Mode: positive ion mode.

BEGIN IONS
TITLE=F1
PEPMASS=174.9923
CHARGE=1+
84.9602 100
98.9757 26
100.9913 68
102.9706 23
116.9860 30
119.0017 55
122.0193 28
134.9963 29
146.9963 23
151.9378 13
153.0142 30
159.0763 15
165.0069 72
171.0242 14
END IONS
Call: Likely calcium adduct ion: CaC4H7O5+. (p = 0.83). tR 12 s.

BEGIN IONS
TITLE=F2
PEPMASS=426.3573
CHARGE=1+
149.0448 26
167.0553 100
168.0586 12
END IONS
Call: Likely siloxane background ion. (p = 0.95). tR 17 s.

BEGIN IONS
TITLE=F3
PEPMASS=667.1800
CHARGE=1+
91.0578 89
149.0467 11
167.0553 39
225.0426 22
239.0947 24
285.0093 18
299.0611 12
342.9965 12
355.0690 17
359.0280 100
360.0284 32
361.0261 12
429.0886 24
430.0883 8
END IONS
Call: Likely siloxane background ion. (p = 0.95). tR 16 s.

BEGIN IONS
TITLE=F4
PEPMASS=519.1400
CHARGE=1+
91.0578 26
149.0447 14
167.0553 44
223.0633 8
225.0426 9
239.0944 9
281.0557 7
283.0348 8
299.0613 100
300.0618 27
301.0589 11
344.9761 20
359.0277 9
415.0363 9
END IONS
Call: Likely siloxane background ion. (p = 0.95). tR 3 s.

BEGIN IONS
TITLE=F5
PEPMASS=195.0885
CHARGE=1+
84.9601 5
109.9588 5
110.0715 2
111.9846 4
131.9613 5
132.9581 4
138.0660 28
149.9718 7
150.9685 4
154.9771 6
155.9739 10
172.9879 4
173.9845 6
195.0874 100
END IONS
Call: Likely calcium adduct ion: CaC4H17N3O3+. (p = 0.59). tR 14 s.

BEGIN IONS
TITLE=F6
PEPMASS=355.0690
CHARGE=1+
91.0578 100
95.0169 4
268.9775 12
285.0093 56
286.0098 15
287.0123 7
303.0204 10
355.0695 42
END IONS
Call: Likely siloxane background ion. (p = 0.95). tR 17 s.

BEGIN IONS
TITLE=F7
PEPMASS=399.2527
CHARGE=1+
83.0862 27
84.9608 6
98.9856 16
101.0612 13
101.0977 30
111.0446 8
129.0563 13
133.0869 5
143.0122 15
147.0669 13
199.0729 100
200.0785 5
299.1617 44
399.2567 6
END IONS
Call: [M+H]+ of C18H39O7P, probably Tri(butoxyethyl)phosphate, CCCCOCCOP(=O)(OCCOCCCC)OCCOCCCC. Likely class: Organic phosphoric acids and derivatives. A better scan would help confirm this. (p = 0.84). tR 5 s.
Structure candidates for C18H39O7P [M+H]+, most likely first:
- Tri(butoxyethyl)phosphate, CCCCOCCOP(=O)(OCCOCCCC)OCCOCCCC: 84%
- other: 16%

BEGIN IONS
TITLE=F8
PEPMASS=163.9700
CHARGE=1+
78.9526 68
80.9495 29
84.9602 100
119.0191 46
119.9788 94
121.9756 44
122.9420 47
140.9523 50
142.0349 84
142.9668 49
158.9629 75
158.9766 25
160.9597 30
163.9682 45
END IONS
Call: Likely inorganic or metal-containing ion. (p = 0.80). tR 10 s.

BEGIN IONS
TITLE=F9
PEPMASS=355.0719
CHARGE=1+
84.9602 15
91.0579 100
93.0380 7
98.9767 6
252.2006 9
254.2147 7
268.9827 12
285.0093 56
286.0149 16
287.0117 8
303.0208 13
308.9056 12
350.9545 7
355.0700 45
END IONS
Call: Likely siloxane background ion. A better scan would help confirm this. (p = 0.84). tR 6 s.

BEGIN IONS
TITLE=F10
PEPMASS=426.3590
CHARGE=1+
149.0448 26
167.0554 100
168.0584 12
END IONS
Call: Likely siloxane background ion. (p = 0.95). tR 5 s.

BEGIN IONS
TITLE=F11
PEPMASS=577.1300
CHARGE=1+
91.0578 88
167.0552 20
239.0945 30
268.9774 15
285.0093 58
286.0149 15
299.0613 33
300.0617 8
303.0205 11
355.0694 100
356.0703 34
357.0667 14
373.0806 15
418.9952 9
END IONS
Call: Likely siloxane background ion. (p = 0.95). tR 8 s.

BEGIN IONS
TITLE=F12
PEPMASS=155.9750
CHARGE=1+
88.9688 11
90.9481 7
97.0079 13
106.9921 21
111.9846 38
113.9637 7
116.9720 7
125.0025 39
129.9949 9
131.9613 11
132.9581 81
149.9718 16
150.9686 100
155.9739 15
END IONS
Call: Likely inorganic or metal-containing ion. (p = 0.80). tR 2 s.

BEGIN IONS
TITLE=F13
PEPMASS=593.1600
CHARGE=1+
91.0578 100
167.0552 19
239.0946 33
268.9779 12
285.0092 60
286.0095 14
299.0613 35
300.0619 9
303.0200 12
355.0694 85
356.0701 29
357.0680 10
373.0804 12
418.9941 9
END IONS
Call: Likely siloxane background ion. (p = 0.95). tR 3 s.

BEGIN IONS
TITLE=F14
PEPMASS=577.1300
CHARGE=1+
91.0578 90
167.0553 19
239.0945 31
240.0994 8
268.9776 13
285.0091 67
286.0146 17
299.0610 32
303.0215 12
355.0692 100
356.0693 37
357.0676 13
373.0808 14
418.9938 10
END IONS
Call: Likely siloxane background ion. (p = 0.95). tR 16 s.

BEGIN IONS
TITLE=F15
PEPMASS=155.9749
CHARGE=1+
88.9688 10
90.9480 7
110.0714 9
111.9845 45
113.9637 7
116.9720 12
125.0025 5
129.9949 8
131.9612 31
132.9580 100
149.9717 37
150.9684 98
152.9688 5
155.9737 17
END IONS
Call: Likely inorganic or metal-containing ion. (p = 0.80). tR 14 s.

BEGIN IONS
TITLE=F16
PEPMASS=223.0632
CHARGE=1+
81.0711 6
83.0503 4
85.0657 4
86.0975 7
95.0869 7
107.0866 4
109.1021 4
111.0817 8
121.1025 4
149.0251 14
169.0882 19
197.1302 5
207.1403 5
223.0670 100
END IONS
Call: No annotation. tR 17 s.

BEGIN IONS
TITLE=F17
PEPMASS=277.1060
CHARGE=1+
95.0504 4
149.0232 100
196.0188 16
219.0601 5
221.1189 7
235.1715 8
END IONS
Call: Tentative composition C15H17O5+. (p = 0.60). tR 15 s.

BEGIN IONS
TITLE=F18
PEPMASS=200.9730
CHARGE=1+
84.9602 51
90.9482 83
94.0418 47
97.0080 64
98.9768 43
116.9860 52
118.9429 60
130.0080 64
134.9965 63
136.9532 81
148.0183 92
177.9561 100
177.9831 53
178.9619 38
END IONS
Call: Likely inorganic or metal-containing ion. (p = 0.65). tR 4 s.

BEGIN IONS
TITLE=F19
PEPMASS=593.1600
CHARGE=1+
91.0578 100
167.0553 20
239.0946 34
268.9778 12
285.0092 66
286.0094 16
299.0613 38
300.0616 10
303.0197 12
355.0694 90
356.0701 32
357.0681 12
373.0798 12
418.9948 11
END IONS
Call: Likely siloxane background ion. (p = 0.95). tR 15 s.

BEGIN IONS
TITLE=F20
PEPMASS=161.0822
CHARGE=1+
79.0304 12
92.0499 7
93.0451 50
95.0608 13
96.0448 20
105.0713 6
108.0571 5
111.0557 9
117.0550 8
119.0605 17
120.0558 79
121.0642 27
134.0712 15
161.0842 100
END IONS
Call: Neutral losses: HCN to 134.0712. Small ions: 134.0712 C7H8N3+, 119.0605 C7H7N2+, 95.0608 C5H7N2+, 93.0451 C5H5N2+, 92.0499 C6H6N+. Candidate ion formulas, none certain: C8H9N4+, score 0.93. If right, neutral C8H8N4, [M+H]+. tR 16 s.

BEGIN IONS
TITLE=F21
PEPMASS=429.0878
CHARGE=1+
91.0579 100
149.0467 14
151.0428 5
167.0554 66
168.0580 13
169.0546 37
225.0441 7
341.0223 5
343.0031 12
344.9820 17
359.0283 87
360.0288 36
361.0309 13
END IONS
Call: Likely siloxane background ion. (p = 0.95). tR 18 s.

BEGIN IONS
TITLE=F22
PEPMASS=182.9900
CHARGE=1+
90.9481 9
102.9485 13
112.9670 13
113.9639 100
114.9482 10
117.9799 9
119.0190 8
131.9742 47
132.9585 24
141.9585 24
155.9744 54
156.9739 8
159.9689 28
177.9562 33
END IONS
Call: Likely inorganic or metal-containing ion. (p = 0.80). tR 3 s.

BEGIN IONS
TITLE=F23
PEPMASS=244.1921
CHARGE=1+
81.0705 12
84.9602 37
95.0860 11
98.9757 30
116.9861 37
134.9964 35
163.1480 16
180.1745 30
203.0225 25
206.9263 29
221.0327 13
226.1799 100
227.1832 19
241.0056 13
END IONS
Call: Fragments: 226.1799 C13H24NO2+, 180.1745 C12H22N+, 163.1480 C12H19+. C13H26NO3+; most likely C13H25NO3 as [M+H]+. No structure assigned. Much of the strong signal is not assigned to this ion. tR 13 s.

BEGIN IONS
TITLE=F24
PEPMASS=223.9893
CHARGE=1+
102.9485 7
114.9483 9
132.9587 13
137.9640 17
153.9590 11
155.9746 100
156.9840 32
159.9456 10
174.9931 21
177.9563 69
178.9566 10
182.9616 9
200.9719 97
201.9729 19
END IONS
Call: Likely inorganic or metal-containing ion. (p = 0.80). tR 3 s.

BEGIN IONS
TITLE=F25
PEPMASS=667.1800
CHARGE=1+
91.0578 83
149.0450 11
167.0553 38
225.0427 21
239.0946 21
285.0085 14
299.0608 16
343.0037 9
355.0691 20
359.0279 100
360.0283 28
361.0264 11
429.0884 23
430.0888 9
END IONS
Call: Likely siloxane background ion. (p = 0.95). tR 11 s.

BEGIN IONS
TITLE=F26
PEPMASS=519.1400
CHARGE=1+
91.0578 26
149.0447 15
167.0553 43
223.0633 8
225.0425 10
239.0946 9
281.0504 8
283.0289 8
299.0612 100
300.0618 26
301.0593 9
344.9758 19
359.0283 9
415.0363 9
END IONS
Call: Likely siloxane background ion. (p = 0.95). tR 16 s.

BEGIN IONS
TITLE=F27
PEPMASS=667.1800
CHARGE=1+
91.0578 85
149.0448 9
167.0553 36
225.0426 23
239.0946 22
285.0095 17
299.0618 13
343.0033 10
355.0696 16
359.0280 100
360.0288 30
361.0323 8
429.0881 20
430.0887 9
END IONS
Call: Likely siloxane background ion. (p = 0.95). tR 4 s.

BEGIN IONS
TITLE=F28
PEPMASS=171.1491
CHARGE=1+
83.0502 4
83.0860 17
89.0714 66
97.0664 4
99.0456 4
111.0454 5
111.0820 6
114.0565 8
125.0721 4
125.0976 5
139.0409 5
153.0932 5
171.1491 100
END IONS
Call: Peaks explained: 89.0714 C3H9N2O+, 83.0860 C6H11+. C9H19N2O+; most likely C9H18N2O as [M+H]+. No structure assigned. (p = 0.89). tR 18 s.
Structure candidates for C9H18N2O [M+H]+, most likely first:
- 3-Cyclohexyl-1,1-dimethylurea, CN(C)C(=O)NC1CCCCC1: 25%
- 1-Cyclohexyl-3-ethylurea, CCNC(=O)NC1CCCCC1: 5%
- other: 70%

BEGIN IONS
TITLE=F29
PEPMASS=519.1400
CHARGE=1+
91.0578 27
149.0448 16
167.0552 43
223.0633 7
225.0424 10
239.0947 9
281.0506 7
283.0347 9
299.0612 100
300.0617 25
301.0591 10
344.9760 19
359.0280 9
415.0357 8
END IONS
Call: Likely siloxane background ion. (p = 0.95). tR 9 s.

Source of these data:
Study organism: Homo sapiens
Mass spectrometer: Q Exactive
Preparation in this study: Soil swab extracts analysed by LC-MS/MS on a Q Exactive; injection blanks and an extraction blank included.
Sample metadata: treatment: corpse decomposition; setting: pine forest; material: soil beneath corpse left hip; time: 0 days since placement; health: pre rupture
Study: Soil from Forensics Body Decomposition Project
Tags: Corpse, Swab, Decomposition
